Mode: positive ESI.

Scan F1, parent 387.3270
strong (>30%): 387.325 [precursor]
medium (5-30%): 95.087 [C7H11+] 119.087 [C9H11+] 135.118 [C10H15+] 149.133 [C11H17+] 177.130 217.193 [C16H25+] 231.215 237.185 [C15H25O2+] 341.284 [C24H37O+ (C2H6O lost)]
Tentative composition C26H43O2+. Elutes at 616 s.
Possible structures (probability): CCOC(=O)CCC(C)C1CCC2C3CCC4CC(O)CCC4(C)C3CCC12C as [M+H-H2O]+ (0.19); CCC1C(O)C2C3CCC(C(C)CCC(=O)O)C3(C)CCC2C2(C)CCCCC12 as [M+H-H2O]+ (0.07); COC(=O)CCC(C)C1CCC2C3CC=C4CC(C)CCC4(C)C3CCC12C as [M+H]+ (0.06); something else (0.68)

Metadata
Organism or sample type: Mus musculus
Acquired on: maXis
Run details: antibiotics: none; genotype: Cd8a knockout; material: feces; method: reverse phase C18, ESI positive, maXis Impact HD; extract: ethanol-water (9:1); health: NASH, HCC, CD8KO; time: 11 months; strain: C57Bl/6; treatment: high-fat diet
Project: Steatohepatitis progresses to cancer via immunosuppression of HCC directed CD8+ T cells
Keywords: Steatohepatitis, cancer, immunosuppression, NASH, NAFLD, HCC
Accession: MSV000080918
